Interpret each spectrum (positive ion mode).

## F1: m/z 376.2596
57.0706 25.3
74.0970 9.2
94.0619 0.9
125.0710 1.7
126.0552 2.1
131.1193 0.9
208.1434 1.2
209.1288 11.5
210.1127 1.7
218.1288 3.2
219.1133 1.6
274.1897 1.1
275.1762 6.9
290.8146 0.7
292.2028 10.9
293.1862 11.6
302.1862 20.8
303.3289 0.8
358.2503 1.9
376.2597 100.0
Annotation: Likely CC(C)(C)C(=O)Nc1cc(NC(=O)C(C)(C)C)cc(NC(=O)C(C)(C)C)c1 (C21H33N3O3, [M+H]+). Likely class: Benzene and substituted derivatives. It comes off at 8.9 min.
Chance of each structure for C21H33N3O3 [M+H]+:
  CC(C)(C)C(=O)Nc1cc(NC(=O)C(C)(C)C)cc(NC(=O)C(C)(C)C)c1 (0.74)
  something else (0.26)
Annotated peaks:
  57.0706 C4H9+ (piece *C(C)(C)C)
  74.0970 C4H12N+
  125.0710 C6H9N2O+
  126.0552 C6H8NO2+
  209.1288 C11H17N2O2+
  210.1127 C11H16NO3+
  218.1288 C12H16N3O+
  219.1133 C12H15N2O2+
  275.1762 C16H23N2O2+ (piece *c1cc(NC(=O)C(C)(C)C)cc(NC(=O)C(C)(C)C)c1)
  292.2028 C16H26N3O2+ (piece *Nc1cc(NC(=O)C(C)(C)C)cc(NC(=O)C(C)(C)C)c1)
  293.1862 C16H25N2O3+ loss of C5H9N
  358.2503 C21H32N3O2+ loss of H2O
  376.2597 C21H34N3O3+ precursor

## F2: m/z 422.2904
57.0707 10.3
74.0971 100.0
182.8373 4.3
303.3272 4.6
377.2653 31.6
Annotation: Tentative composition C24H40NO5+. A better scan would help confirm this. It comes off at 8.9 min.
Annotated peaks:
  57.0707 C4H9+
  74.0971 C4H12N+

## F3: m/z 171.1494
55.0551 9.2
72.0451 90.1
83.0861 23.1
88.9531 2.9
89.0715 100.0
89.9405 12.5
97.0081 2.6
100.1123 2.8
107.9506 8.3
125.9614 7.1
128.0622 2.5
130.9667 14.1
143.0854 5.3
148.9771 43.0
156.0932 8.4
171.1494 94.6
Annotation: Ion C9H19N2O+, likely [M+H]+ of C9H18N2O; structure open. It comes off at 9.0 min.
Chance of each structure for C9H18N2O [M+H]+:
  3-Cyclohexyl-1,1-dimethylurea, CN(C)C(=O)NC1CCCCC1 (0.49)
  something else (0.51)
Annotated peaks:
  55.0551 C4H7+
  72.0451 C3H6NO+ loss of C6H13N
  83.0861 C6H11+ loss of C3H8N2O
  89.0715 C3H9N2O+ loss of C6H10
  171.1494 C9H19N2O+ precursor

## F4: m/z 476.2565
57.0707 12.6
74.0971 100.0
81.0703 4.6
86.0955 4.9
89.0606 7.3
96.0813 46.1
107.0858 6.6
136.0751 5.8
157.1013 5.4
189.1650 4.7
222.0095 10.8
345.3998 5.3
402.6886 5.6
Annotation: Fragments with one fitting formula: 157.1013 C12H13+, 107.0858 C8H11+, 96.0813 C6H10N+, 74.0971 C4H12N+. No confident formula. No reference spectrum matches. It comes off at 9.0 min.

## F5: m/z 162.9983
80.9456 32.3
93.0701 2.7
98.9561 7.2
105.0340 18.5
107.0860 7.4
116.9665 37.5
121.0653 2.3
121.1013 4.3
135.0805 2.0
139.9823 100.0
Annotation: Reads as inorganic or metal-containing ion. A better scan would help confirm this. It comes off at 9.0 min.

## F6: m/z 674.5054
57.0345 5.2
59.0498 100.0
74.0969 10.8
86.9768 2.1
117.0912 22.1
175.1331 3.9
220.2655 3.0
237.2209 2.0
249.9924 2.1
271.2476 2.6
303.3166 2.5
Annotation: Likely PPG (11), CC(O)COC(C)COC(C)COC(C)COC(C)COC(C)COC(C)COC(C)COC(C)COC(C)COC(C)CO (C33H68O12, [M+NH4]+). Likely class: Organooxygen compounds. It comes off at 9.0 min.
Chance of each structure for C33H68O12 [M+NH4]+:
  PPG (11), CC(O)COC(C)COC(C)COC(C)COC(C)COC(C)COC(C)COC(C)COC(C)COC(C)COC(C)CO (0.86)
  something else (0.14)
Annotated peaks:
  57.0345 C3H5O+
  59.0498 C3H7O+
  117.0912 C6H13O2+

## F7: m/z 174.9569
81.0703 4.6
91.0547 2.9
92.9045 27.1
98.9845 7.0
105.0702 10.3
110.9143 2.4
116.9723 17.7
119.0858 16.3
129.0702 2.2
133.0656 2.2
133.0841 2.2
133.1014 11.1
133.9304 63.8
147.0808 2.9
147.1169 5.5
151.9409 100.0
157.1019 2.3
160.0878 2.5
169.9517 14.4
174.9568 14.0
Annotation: Reads as inorganic or metal-containing ion. It comes off at 9.0 min.

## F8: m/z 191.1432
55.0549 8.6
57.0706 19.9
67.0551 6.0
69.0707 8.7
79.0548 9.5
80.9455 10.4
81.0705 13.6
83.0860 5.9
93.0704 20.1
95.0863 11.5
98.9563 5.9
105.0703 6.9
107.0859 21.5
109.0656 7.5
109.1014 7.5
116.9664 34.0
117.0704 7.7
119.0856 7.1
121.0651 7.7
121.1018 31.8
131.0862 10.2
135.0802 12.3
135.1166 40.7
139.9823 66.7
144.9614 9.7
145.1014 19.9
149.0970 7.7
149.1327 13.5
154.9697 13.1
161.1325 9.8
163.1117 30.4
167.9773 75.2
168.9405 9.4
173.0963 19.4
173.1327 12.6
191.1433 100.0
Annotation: The ion is C13H19O+. It comes off at 9.0 min.
Annotated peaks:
  55.0549 C4H7+
  57.0706 C4H9+
  67.0551 C5H7+
  69.0707 C5H9+
  79.0548 C6H7+
  81.0705 C6H9+
  83.0860 C6H11+
  93.0704 C7H9+ loss of C6H10O
  95.0863 C7H11+ loss of C6H8O
  105.0703 C8H9+ loss of C5H10O
  107.0859 C8H11+ loss of C5H8O
  109.0656 C7H9O+ loss of C6H10
  109.1014 C8H13+ loss of C5H6O
  117.0704 C9H9+ loss of C4H10O
  119.0856 C9H11+ loss of C4H8O
  121.0651 C8H9O+ loss of C5H10
  121.1018 C9H13+ loss of C4H6O
  131.0862 C10H11+ loss of C3H8O
  135.0802 C9H11O+ loss of C4H8
  135.1166 C10H15+ loss of C3H4O
  145.1014 C11H13+ loss of C2H6O
  149.0970 C10H13O+ loss of C3H6
  149.1327 C11H17+ loss of C2H2O
  161.1325 C12H17+ loss of CH2O
  163.1117 C11H15O+ loss of C2H4
  173.1327 C13H17+ loss of H2O
  191.1433 C13H19O+ precursor

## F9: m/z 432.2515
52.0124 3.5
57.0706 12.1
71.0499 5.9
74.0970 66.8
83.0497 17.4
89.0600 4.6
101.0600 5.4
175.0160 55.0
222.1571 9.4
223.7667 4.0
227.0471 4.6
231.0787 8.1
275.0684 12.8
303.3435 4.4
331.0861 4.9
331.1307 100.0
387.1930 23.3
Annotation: Fragments with one fitting formula: 101.0600 C5H9O2+, 83.0497 C5H7O+, 74.0970 C4H12N+, 71.0499 C4H7O+. No confident formula. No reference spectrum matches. It comes off at 9.1 min.

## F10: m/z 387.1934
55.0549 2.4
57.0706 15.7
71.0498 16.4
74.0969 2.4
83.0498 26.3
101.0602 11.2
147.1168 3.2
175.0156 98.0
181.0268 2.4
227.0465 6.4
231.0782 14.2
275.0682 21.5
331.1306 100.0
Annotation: Tentative composition C21H27N2O5+. It comes off at 9.1 min.
Annotated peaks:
  57.0706 C4H9+
  71.0498 C4H7O+
  83.0498 C5H7O+
  101.0602 C5H9O2+
  227.0465 C12H7N2O3+
  231.0782 C12H11N2O3+
  275.0682 C13H11N2O5+
  331.1306 C17H19N2O5+ loss of C4H8

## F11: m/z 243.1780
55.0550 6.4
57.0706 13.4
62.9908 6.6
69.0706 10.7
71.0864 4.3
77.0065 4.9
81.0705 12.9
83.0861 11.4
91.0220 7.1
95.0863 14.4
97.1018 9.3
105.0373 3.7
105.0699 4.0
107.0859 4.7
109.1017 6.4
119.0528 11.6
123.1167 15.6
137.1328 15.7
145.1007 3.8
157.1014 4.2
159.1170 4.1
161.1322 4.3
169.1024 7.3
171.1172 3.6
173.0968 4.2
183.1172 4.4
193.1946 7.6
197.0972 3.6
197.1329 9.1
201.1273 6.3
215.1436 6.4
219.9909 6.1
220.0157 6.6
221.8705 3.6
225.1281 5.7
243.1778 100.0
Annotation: Fragments with one fitting formula: 137.1328 C10H17+, 109.1017 C8H13+, 97.1018 C7H13+, 95.0863 C7H11+, 83.0861 C6H11+, 81.0705 C6H9+, 69.0706 C5H9+. No confident formula. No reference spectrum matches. It comes off at 9.1 min.

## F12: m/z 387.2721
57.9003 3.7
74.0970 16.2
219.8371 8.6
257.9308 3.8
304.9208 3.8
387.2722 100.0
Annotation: The ion is C19H40NaO6+. This ion alone may not settle the call. It comes off at 9.1 min.

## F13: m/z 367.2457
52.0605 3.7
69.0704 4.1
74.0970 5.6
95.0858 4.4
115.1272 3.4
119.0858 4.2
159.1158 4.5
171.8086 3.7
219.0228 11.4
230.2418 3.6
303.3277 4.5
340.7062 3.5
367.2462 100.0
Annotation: Tentative composition C19H36NaO5+. This ion alone may not settle the call. It comes off at 9.1 min.

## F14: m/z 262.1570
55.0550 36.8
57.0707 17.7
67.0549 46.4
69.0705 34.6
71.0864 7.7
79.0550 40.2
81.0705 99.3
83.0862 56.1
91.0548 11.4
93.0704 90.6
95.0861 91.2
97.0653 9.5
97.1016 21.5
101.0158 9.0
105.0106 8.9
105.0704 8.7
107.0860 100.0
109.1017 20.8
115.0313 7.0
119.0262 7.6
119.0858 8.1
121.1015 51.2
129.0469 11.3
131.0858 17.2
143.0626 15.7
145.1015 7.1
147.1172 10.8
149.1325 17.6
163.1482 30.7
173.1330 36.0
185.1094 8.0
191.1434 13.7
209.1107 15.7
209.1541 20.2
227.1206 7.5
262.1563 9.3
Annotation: Fragments with one fitting formula: 173.1330 C13H17+, 147.1172 C11H15+, 145.1015 C11H13+, 131.0858 C10H11+, 121.1015 C9H13+, 119.0858 C9H11+, 109.1017 C8H13+, 107.0860 C8H11+, 105.0704 C8H9+, 97.1016 C7H13+, 97.0653 C6H9O+, 95.0861 C7H11+, 93.0704 C7H9+, 91.0548 C7H7+, 83.0862 C6H11+, 81.0705 C6H9+, 79.0550 C6H7+, 69.0705 C5H9+, 67.0549 C5H7+. No confident formula. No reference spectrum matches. It comes off at 9.2 min.

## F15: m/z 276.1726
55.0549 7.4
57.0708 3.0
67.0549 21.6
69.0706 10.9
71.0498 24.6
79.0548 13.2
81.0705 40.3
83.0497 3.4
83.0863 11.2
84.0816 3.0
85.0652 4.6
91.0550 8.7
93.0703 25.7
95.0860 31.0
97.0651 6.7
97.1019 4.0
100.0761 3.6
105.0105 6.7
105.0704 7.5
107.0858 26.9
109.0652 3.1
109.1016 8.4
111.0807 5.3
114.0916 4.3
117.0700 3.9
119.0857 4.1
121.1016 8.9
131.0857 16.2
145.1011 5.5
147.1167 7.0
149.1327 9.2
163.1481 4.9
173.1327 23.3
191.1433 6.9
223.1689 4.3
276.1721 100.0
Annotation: Fragments with one fitting formula: 173.1327 C13H17+, 149.1327 C11H17+, 131.0857 C10H11+, 121.1016 C9H13+, 119.0857 C9H11+, 117.0700 C9H9+, 114.0916 C6H12NO+, 111.0807 C7H11O+, 109.1016 C8H13+, 109.0652 C7H9O+, 107.0858 C8H11+, 105.0704 C8H9+, 100.0761 C5H10NO+, 97.1019 C7H13+, 97.0651 C6H9O+, 95.0860 C7H11+, 93.0703 C7H9+, 91.0550 C7H7+, 85.0652 C5H9O+, 83.0863 C6H11+, 83.0497 C5H7O+, 81.0705 C6H9+, 79.0548 C6H7+, 71.0498 C4H7O+, 69.0706 C5H9+, 67.0549 C5H7+, 55.0549 C4H7+. Often a marker: 91.0550 (benzyl or tropylium); isomers are possible. No confident formula. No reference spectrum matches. It comes off at 9.2 min.

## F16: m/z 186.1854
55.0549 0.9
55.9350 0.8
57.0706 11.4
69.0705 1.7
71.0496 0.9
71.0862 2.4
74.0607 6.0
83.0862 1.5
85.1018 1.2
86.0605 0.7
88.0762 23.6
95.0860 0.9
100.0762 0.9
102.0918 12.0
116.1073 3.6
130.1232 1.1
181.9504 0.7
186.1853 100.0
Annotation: [M+H]+ of C11H23NO; probably undecanamide, CCCCCCCCCCC(N)=O or a near isomer. Likely class: Fatty Acyls. It comes off at 9.2 min.
Chance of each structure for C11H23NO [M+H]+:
  undecanamide, CCCCCCCCCCC(N)=O (0.73)
  something else (0.27)
Annotated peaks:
  57.0706 C4H9+
  69.0705 C5H9+
  71.0862 C5H11+
  74.0607 C3H8NO+
  83.0862 C6H11+
  85.1018 C6H13+
  88.0762 C4H10NO+ loss of C7H14
  95.0860 C7H11+ loss of C4H13NO
  102.0918 C5H12NO+ loss of C6H12
  116.1073 C6H14NO+ loss of C5H10
  130.1232 C7H16NO+ loss of C4H8
  186.1853 C11H24NO+ precursor

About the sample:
Source given for the study: environmental samples
Mass spectrometer: Q Exactive HF
Preparation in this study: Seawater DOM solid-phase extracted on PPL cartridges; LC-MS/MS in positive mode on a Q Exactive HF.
Extract: PPL solid-phase extraction
Setting: ocean cast 12
Material: seawater dissolved organic matter
Method: LC-MS/MS positive mode, Q Exactive HF
Data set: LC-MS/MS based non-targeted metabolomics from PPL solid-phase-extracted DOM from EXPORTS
